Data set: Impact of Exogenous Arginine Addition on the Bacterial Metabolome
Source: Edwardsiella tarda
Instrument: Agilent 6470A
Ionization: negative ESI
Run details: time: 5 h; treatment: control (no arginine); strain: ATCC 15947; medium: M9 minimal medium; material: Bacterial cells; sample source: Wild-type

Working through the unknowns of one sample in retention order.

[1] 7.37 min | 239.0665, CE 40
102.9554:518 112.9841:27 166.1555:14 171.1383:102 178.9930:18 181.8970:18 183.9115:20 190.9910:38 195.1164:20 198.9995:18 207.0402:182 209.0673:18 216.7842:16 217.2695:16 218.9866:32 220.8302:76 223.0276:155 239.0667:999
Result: Neutral losses: CH4O to 207.0402. Ion formula probably C10H11N2O5-. The spectrum may be mixed.

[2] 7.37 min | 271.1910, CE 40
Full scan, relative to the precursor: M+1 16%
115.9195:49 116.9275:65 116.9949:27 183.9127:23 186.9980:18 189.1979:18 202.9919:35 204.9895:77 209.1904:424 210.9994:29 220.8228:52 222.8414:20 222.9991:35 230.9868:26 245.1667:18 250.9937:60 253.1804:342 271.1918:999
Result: Neutral losses: H2O to 253.1804. Fragment formulas: 253.1804 C15H25O3-, 209.1904 C14H25O-. Tentatively the lipid FA 15:1;O2 (C15H28O4, [M-H]-). Confidence 0.60.

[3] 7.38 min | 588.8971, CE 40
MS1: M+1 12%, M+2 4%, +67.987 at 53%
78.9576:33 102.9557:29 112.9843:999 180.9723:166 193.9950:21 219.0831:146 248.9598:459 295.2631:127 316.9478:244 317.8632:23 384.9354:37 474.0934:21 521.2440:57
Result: Likely inorganic or metal-containing ion. Confidence 0.80.

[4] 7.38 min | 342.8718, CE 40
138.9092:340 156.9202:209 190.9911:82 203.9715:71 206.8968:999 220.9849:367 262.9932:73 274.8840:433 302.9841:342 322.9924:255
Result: Likely inorganic or metal-containing ion. Confidence 0.80. The spectrum may be mixed.

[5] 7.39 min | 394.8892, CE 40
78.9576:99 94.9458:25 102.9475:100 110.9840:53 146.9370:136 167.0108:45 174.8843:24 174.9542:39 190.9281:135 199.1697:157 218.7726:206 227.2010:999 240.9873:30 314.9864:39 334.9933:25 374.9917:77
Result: Likely inorganic or metal-containing ion. A better scan would help confirm this. Confidence 0.78. The spectrum may be mixed.

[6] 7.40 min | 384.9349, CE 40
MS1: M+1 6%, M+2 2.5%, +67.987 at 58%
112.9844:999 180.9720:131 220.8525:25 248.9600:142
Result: Reads as salt cluster ion (C6O6F9Na2-). Confidence 0.96.

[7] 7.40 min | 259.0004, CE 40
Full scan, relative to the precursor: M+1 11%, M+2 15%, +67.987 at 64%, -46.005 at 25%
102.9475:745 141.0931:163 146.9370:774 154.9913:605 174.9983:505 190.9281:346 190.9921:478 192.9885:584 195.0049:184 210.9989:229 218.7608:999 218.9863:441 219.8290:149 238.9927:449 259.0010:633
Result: Reads as copper adduct ion (CuC6H11N3O3Na-). Confidence 0.67.

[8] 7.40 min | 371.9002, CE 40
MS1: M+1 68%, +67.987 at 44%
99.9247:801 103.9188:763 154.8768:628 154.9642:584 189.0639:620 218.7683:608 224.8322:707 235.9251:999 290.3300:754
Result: Likely inorganic or metal-containing ion. Confidence 0.65.

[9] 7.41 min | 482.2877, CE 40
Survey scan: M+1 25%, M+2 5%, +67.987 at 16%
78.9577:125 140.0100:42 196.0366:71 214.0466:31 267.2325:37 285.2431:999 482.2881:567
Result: Tentatively the lipid LPE 17:0;O (C22H46NO8P, [M-H]-). Confidence 0.71.

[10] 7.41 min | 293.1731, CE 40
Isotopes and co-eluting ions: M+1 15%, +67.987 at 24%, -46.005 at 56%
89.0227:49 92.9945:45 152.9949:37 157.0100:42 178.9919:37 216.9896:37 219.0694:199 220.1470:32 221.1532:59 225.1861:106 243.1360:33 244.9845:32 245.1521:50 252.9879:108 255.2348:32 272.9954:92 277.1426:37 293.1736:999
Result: Ion formula probably C17H25O4-. A better scan would help confirm this.

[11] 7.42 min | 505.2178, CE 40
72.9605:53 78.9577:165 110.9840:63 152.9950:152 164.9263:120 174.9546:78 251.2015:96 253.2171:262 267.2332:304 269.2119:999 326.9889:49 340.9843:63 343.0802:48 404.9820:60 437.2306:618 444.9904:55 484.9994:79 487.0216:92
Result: Ion formula probably C21H39NaO10P-. This ion alone may not settle the call. Confidence 0.64. The spectrum may be mixed.

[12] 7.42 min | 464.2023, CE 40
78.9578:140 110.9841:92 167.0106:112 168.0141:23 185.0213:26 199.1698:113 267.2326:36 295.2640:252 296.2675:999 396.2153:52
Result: Ion formula probably C18H36NNaO9P-. This ion alone may not settle the call. The spectrum may be mixed.

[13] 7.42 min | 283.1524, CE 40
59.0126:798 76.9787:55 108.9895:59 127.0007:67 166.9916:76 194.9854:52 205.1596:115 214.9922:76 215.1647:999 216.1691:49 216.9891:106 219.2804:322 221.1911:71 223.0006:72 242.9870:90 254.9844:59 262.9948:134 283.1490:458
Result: Tentatively 3-hydroxylauric acid, CCCCCCCCCC(O)CC(=O)O or a related isomer (C12H24O3, [M-H+HCOONa]-). This ion alone may not settle the call. Confidence 0.59. The spectrum may be mixed.

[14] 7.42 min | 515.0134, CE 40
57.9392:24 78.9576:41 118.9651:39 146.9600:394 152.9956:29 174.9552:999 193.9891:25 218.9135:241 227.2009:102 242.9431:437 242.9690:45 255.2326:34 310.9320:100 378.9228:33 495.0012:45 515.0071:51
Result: Likely inorganic or metal-containing ion. Confidence 0.80. The spectrum may be mixed.

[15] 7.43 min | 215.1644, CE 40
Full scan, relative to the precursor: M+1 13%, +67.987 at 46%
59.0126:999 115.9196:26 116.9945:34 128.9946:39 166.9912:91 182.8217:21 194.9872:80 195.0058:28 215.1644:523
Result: Ranked ion formulas (unconfirmed): C12H23O3- 0.60. Top candidate: [M-H]- of C12H24O3.

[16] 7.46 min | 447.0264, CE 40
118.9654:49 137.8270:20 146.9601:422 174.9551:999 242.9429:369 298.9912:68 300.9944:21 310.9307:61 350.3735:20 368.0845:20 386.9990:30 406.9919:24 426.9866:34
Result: Likely inorganic or metal-containing ion. Confidence 0.80. The spectrum may be mixed.

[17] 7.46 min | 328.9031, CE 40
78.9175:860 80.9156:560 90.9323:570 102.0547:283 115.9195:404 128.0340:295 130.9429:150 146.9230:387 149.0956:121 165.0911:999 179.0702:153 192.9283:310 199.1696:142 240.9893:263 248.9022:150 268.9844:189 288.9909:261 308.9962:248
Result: Likely inorganic or metal-containing ion. A better scan would help confirm this. Confidence 0.78. The spectrum may be mixed.

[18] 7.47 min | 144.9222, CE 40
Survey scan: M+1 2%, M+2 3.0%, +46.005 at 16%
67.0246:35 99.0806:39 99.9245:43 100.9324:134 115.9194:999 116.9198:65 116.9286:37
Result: Likely inorganic or metal-containing ion. Confidence 0.80.

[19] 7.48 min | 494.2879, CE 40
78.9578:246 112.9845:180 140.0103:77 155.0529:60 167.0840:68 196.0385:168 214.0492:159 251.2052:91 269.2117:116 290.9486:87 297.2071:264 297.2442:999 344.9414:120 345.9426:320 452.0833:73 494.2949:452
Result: Ion C23H45NO8P-, likely [M-H]- of C23H46NO8P; structure open. Confidence 0.96. The spectrum may be mixed.

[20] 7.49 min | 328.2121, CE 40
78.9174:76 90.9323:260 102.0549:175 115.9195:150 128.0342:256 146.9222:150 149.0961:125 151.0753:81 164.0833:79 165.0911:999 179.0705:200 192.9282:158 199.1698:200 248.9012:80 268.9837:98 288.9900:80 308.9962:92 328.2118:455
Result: [M-H]- of C17H31NO5; probably glutamate dodecanoic acid, CCCCCCCCCCCC(=O)NC(CCC(=O)O)C(=O)O or a near isomer. Confidence 0.82. The spectrum may be mixed.
Candidates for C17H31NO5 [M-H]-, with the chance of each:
- 38% glutamate dodecanoic acid, CCCCCCCCCCCC(=O)NC(CCC(=O)O)C(=O)O
- 4% 4-amino-5-dodecanoyloxy-5-oxopentanoic acid, CCCCCCCCCCCC(=O)OC(=O)C(N)CCC(=O)O
- 58% none of these

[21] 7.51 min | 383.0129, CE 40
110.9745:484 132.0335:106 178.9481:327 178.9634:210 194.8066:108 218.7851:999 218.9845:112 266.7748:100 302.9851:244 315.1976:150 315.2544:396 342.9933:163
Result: Likely inorganic or metal-containing ion. Confidence 0.65. The spectrum may be mixed.

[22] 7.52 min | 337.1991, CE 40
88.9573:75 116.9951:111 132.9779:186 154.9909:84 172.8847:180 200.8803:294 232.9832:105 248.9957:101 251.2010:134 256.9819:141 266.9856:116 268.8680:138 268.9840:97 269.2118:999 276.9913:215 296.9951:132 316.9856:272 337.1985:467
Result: Ion formula C17H30NaO5-; adduct and structure open. This ion alone may not settle the call. The spectrum may be mixed.

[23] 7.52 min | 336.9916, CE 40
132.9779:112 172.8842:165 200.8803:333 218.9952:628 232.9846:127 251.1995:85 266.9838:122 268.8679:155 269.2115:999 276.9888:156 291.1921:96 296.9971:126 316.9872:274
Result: Likely inorganic or metal-containing ion. A better scan would help confirm this. Confidence 0.78. The spectrum may be mixed.

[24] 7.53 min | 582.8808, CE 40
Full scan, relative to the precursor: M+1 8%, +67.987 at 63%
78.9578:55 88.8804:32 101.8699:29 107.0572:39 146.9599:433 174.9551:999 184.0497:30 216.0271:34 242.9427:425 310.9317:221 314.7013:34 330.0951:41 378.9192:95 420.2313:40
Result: Likely inorganic or metal-containing ion. Confidence 0.80.

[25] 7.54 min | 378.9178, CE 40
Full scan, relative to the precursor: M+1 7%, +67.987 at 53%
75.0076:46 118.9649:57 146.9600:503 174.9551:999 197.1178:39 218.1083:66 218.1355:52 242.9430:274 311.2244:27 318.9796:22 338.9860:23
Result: Likely inorganic or metal-containing ion. Confidence 0.80.
